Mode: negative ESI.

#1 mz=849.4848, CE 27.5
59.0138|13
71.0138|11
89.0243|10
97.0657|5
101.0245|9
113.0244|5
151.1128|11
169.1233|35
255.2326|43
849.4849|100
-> Ion C42H73O17-, likely [M-H]- of C42H74O17; structure open.
Fragment ions: 59.0138 C2H3O2-; 71.0138 C3H3O2-; 89.0243 C3H5O3-; 97.0657 C6H9O-; 101.0245 C4H5O3-; 113.0244 C5H5O3-; 151.1128 C10H15O-; 169.1233 C10H17O2-; 255.2326 C16H31O2-; 849.4849 C42H73O17- precursor

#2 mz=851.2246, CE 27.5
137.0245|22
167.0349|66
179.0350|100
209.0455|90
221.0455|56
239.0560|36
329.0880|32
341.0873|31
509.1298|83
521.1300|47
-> Unknown.

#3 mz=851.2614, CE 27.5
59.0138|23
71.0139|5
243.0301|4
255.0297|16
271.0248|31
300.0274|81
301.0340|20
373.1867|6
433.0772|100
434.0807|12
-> Ion formula probably C39H47O21-.
Fragment ions: 59.0138 C2H3O2-; 71.0139 C3H3O2-; 243.0301 C13H7O5-; 300.0274 C15H8O7-•; 373.1867 C18H29O8-; 433.0772 C20H17O11-

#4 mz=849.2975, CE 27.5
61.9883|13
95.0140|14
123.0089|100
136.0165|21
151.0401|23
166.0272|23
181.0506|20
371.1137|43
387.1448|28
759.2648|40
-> Fragments with one fitting formula: 95.0140 C5H3O2-.

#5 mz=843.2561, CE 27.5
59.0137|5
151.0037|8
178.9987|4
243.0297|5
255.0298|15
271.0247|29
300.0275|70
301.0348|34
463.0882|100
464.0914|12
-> Ion C37H47O22-, likely [M+CH3COO]- of C35H44O20; structure open.
Fragment ions: 59.0137 C2H3O2-; 243.0297 C13H7O5-; 300.0275 C15H8O7-•; 463.0882 C21H19O12-

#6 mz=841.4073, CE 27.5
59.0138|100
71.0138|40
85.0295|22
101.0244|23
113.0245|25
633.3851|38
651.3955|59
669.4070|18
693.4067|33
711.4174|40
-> Ion formula probably C38H65O20-.
Fragment ions: 59.0138 C2H3O2-; 71.0138 C3H3O2-; 85.0295 C4H5O2-; 101.0244 C4H5O3-; 113.0245 C5H5O3-; 633.3851 C32H57O12-; 651.3955 C32H59O13-; 669.4070 C32H61O14-; 693.4067 C34H61O14-; 711.4174 C34H63O15-

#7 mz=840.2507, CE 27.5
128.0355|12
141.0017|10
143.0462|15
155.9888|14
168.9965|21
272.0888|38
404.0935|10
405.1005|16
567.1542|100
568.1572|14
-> Fragments with one fitting formula: 143.0462 C5H7N2O3-, 128.0355 C5H6NO3-.

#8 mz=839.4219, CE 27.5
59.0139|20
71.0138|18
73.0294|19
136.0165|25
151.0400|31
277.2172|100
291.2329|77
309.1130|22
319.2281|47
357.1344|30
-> Fragments with one fitting formula: 151.0400 C8H7O3-, 73.0294 C3H5O2-, 71.0138 C3H3O2-, 59.0139 C2H3O2-.

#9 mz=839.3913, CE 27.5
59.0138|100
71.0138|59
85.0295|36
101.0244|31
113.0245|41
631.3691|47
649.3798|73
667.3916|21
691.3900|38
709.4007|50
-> Ion formula probably C38H63O20-.
Fragment ions: 59.0138 C2H3O2-; 71.0138 C3H3O2-; 85.0295 C4H5O2-; 101.0244 C4H5O3-; 113.0245 C5H5O3-; 649.3798 C32H57O13-; 667.3916 C32H59O14-

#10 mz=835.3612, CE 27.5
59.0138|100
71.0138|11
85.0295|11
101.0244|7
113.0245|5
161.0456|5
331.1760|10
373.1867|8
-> Ion formula probably C38H59O20-.
Fragment ions: 59.0138 C2H3O2-; 71.0138 C3H3O2-; 85.0295 C4H5O2-; 101.0244 C4H5O3-; 113.0245 C5H5O3-; 161.0456 C6H9O5-; 331.1760 C16H27O7-; 373.1867 C18H29O8-

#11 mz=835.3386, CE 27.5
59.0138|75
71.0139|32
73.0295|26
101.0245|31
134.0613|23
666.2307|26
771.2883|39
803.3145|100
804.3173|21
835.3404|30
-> Ion formula probably C42H51N4O14-.
Fragment ions: 59.0138 C2H3O2-; 71.0139 C3H3O2-; 73.0295 C3H5O2-; 101.0245 C4H5O3-; 134.0613 C8H8NO-; 666.2307 C33H36N3O12-; 771.2883 C40H43N4O12- (C2H8O2 lost); 803.3145 C41H47N4O13- (CH4O lost); 835.3404 C42H51N4O14- precursor

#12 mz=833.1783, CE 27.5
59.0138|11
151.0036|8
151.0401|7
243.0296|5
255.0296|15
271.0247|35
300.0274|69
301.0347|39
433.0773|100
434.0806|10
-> Ion C37H37O22-, likely [M+HCOO]- of C36H36O20; structure open.
Fragment ions: 59.0138 C2H3O2-; 151.0401 C8H7O3-; 243.0296 C13H7O5-; 300.0274 C15H8O7-•; 433.0773 C20H17O11-

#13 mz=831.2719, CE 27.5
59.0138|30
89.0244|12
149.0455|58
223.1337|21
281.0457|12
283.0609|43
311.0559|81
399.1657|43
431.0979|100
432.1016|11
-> Fragments with one fitting formula: 89.0244 C3H5O3-, 59.0138 C2H3O2-.

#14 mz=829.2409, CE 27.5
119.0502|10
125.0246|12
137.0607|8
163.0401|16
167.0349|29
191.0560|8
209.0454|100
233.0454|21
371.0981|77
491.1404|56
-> Ion C36H45O22-, likely [M-H]- of C36H46O22; structure open.
Fragment ions: 119.0502 C8H7O-; 125.0246 C6H5O3-; 137.0607 C8H9O2-; 163.0401 C9H7O3-; 167.0349 C8H7O4-; 191.0560 C7H11O6-; 209.0454 C10H9O5-; 233.0454 C12H9O5-; 371.0981 C16H19O10-; 491.1404 C20H27O14-

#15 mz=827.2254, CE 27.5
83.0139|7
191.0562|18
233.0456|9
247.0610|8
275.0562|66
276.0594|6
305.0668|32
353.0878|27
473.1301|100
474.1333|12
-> Ion formula probably C36H43O22-.
Fragment ions: 83.0139 C4H3O2-; 191.0562 C7H11O6-; 233.0456 C12H9O5-; 247.0610 C13H11O5-; 275.0562 C14H11O6-; 305.0668 C15H13O7-; 353.0878 C16H17O9-; 473.1301 C20H25O13-

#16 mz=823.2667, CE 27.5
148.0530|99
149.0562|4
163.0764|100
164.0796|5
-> Ion formula probably C38H47O20-.
Possible structures for C19H24O10 [2M-H]- (probability): C=CCc1ccc(OC2OC(COC(=O)CC(=O)O)C(O)C(O)C2O)c(OC)c1, p=0.30; none of these, p=0.70
Fragment ions: 148.0530 C9H8O2-•; 163.0764 C10H11O2-

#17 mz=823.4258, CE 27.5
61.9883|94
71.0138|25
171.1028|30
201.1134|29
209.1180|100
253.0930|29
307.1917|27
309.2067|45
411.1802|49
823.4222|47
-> Fragments with one fitting formula: 171.1028 C9H15O3-, 71.0138 C3H3O2-.

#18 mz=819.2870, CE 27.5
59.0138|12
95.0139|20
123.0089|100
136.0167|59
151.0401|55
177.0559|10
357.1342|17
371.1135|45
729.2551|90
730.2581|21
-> Ion formula probably C43H47O16-.
Fragment ions: 59.0138 C2H3O2-; 95.0139 C5H3O2-; 136.0167 C7H4O3-•; 151.0401 C8H7O3-; 177.0559 C10H9O3-; 357.1342 C20H21O6-; 371.1135 C20H19O7-; 729.2551 C40H41O13- (C3H6O3 lost)

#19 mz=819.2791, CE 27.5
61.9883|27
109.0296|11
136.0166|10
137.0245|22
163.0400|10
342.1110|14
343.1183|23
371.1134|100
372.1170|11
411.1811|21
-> Fragments with one fitting formula: 109.0296 C6H5O2-.

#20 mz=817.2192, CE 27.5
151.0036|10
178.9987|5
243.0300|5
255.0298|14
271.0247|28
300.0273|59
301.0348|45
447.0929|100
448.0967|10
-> Ion C38H41O20-, likely [M+CH3COO]- of C36H38O18; structure open.
Fragment ions: 243.0300 C13H7O5-; 300.0273 C15H8O7-•; 447.0929 C21H19O11-

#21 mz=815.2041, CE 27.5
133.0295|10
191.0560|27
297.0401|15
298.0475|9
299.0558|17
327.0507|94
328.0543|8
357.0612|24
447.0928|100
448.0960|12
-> [M-H]- of C38H40O20; a weak lead is 7-O-(6-sinapoylglucosyl)isoorientin, COc1cc(C=CC(=O)OCC2OC(Oc3cc4oc(-c5ccc(O)c(O)c5)cc(=O)c4c(O)c3C3OC(CO)C(O)C(O)C3O)C(O)C(O)C2O)cc(OC)c1O or something close to it. Likely class: Flavonoids.
Possible structures for C38H40O20 [M-H]- (probability): 7-O-(6-sinapoylglucosyl)isoorientin, COc1cc(C=CC(=O)OCC2OC(Oc3cc4oc(-c5ccc(O)c(O)c5)cc(=O)c4c(O)c3C3OC(CO)C(O)C(O)C3O)C(O)C(O)C2O)cc(OC)c1O, p=0.14; none of these, p=0.86
Fragment ions: 133.0295 C8H5O2-; 191.0560 C7H11O6-; 299.0558 C16H11O6-; 327.0507 C17H11O7-; 447.0928 C21H19O11-

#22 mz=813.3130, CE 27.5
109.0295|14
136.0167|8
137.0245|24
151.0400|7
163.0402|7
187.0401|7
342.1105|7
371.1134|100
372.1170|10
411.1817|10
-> Ion C45H49O14-, likely [M-H]- of C45H50O14; structure open.
Fragment ions: 109.0295 C6H5O2-; 137.0245 C7H5O3-; 151.0400 C8H7O3-; 163.0402 C9H7O3-; 187.0401 C11H7O3-; 371.1134 C20H19O7-; 411.1817 C24H27O6-

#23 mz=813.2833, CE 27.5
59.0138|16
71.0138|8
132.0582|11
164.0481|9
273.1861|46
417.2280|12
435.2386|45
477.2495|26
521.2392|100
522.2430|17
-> Ion formula probably C37H49O20-.
Fragment ions: 59.0138 C2H3O2-; 71.0138 C3H3O2-; 132.0582 C9H8O-•; 273.1861 C18H25O2-; 417.2280 C24H33O6-; 435.2386 C24H35O7-; 477.2495 C26H37O8-; 521.2392 C27H37O10-

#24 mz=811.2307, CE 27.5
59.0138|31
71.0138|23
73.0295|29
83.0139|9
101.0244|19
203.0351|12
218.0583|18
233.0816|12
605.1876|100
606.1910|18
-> Ion formula probably C36H43O21-.
Fragment ions: 59.0138 C2H3O2-; 71.0138 C3H3O2-; 73.0295 C3H5O2-; 83.0139 C4H3O2-; 101.0244 C4H5O3-; 203.0351 C11H7O4-; 218.0583 C12H10O4-•; 233.0816 C13H13O4-; 605.1876 C29H33O14-

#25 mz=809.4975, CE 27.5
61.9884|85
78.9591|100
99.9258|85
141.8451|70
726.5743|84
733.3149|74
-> Ion formula probably C44H74O11P-. Some main peaks are unassigned, so the spectrum may be mixed.

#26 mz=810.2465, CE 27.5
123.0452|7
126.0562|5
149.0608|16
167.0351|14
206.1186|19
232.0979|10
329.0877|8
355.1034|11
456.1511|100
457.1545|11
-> Fragments with one fitting formula: 126.0562 C6H8NO2-, 123.0452 C7H7O2-.

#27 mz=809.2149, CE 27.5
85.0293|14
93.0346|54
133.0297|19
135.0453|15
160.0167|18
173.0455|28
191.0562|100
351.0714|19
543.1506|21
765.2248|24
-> Ion formula probably C36H41O21-.
Fragment ions: 85.0293 C4H5O2-; 93.0346 C6H5O-; 133.0297 C8H5O2-; 135.0453 C8H7O2-; 173.0455 C7H9O5-; 191.0562 C7H11O6-; 543.1506 C27H27O12-; 765.2248 C35H41O19- (CO2 lost)

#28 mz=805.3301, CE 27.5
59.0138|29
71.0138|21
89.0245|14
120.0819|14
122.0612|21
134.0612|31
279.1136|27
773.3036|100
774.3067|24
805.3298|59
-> [M-H]- of C41H50N4O13; a weak lead is C=CC1=C(C)C(Cc2[nH]c(C3c4[nH]c(Cc5[nH]c(C=O)c(C)c5CCOC5OC(CO)C(O)C(O)C5O)c(C)c4C(=O)C3C(=O)OC)c(CCC(=O)O)c2C)NC1=O or something close to it.
Possible structures for C41H50N4O13 [M-H]- (probability): C=CC1=C(C)C(Cc2[nH]c(C3c4[nH]c(Cc5[nH]c(C=O)c(C)c5CCOC5OC(CO)C(O)C(O)C5O)c(C)c4C(=O)C3C(=O)OC)c(CCC(=O)O)c2C)NC1=O, p=0.62; none of these, p=0.38
Fragment ions: 59.0138 C2H3O2-; 71.0138 C3H3O2-; 89.0245 C3H5O3-; 120.0819 C8H10N-; 122.0612 C7H8NO-; 134.0612 C8H8NO-; 279.1136 C17H15N2O2-; 773.3036 C40H45N4O12- (CH4O lost); 805.3298 C41H49N4O13- precursor

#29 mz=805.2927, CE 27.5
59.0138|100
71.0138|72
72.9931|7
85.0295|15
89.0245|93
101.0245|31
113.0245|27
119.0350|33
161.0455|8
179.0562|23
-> Fragments with one fitting formula: 113.0245 C5H5O3-, 101.0245 C4H5O3-, 89.0245 C3H5O3-, 85.0295 C4H5O2-, 72.9931 C2HO3-, 71.0138 C3H3O2-, 59.0138 C2H3O2-. Possible markers: 113.0245 (hexuronic acid or hexose fragment), 89.0245 (lactate).

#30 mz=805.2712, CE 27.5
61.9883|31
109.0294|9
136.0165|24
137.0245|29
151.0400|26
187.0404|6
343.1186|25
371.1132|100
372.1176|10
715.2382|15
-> Fragments with one fitting formula: 151.0400 C8H7O3-, 109.0294 C6H5O2-.

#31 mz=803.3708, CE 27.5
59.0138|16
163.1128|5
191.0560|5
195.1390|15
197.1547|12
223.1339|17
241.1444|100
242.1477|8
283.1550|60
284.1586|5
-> Ion formula probably C38H59O18-.
Fragment ions: 59.0138 C2H3O2-; 163.1128 C11H15O-; 191.0560 C7H11O6-; 195.1390 C12H19O2-; 197.1547 C12H21O2-; 223.1339 C13H19O3-; 241.1444 C13H21O4-; 283.1550 C15H23O5-

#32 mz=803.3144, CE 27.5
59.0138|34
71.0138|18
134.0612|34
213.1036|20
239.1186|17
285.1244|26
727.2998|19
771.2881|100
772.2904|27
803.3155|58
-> [M-H]- of C41H48N4O13; a weak lead is Ep-PxB-5, C=CC1=C(C)C(=Cc2[nH]c(C3c4[nH]c(Cc5[nH]c(C=O)c(C)c5CCOC5OC(CO)C(O)C(O)C5O)c(C)c4C(=O)C3C(=O)OC)c(CCC(=O)O)c2C)NC1=O or something close to it.
Possible structures for C41H48N4O13 [M-H]- (probability): Ep-PxB-5, C=CC1=C(C)C(=Cc2[nH]c(C3c4[nH]c(Cc5[nH]c(C=O)c(C)c5CCOC5OC(CO)C(O)C(O)C5O)c(C)c4C(=O)C3C(=O)OC)c(CCC(=O)O)c2C)NC1=O, p=0.51; none of these, p=0.49
Fragment ions: 59.0138 C2H3O2-; 71.0138 C3H3O2-; 134.0612 C8H8NO-; 213.1036 C13H13N2O-; 239.1186 C15H15N2O-; 285.1244 C16H17N2O3-; 727.2998 C39H43N4O10- (C2H4O3 lost); 771.2881 C40H43N4O12- (CH4O lost); 803.3155 C41H47N4O13- precursor

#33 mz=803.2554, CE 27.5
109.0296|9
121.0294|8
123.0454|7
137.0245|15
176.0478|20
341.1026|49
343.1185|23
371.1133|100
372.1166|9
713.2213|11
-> [M+HCOO]- of C41H42O14; a weak lead is Zanthpodocarpins A, COc1ccc(C2OCC3C2COC3C2C(=O)C=C3OCOC3(Oc3ccc(C4OCC5C(c6ccc7c(c6)OCO7)OCC45)cc3OC)C2O)cc1OC or something close to it.
Possible structures for C41H42O14 [M+HCOO]- (probability): Zanthpodocarpins A, COc1ccc(C2OCC3C2COC3C2C(=O)C=C3OCOC3(Oc3ccc(C4OCC5C(c6ccc7c(c6)OCO7)OCC45)cc3OC)C2O)cc1OC, p=0.15; none of these, p=0.85
Fragment ions: 109.0296 C6H5O2-; 121.0294 C7H5O2-; 123.0454 C7H7O2-; 137.0245 C7H5O3-; 176.0478 C10H8O3-•; 343.1185 C19H19O6-; 371.1133 C20H19O7-

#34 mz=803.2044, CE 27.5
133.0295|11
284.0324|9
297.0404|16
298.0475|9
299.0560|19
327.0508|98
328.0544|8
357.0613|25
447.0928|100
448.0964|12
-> Ion formula probably C37H39O20-.
Fragment ions: 133.0295 C8H5O2-; 297.0404 C16H9O6-; 299.0560 C16H11O6-; 327.0508 C17H11O7-; 357.0613 C18H13O8-; 447.0928 C21H19O11-

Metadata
Species named by the depositors: Zanthoxylum armatum
Acquired on: Q Exactive
Title: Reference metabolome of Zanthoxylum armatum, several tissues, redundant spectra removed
